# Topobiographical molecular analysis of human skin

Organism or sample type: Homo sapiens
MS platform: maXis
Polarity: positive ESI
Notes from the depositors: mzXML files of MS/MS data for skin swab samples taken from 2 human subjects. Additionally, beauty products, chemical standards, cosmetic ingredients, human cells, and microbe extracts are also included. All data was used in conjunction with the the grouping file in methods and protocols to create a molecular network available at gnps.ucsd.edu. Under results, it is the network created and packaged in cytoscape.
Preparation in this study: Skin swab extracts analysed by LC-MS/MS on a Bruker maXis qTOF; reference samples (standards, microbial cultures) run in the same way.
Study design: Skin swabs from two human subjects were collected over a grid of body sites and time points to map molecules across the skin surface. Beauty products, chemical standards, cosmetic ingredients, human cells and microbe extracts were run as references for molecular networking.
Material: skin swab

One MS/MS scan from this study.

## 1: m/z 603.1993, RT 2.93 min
603.2054 999 precursor
543.5620 91
522.5809 91
503.7873 98
437.7635 91
391.1234 87
365.1402 91
363.1480 118 C12H27O12+
304.9724 87
302.0836 91
285.1271 104
229.1514 87
181.0554 104
110.0696 87
ID: Tentative composition C28H36NaO13+. This scan alone may not settle the call. (p = 0.55)
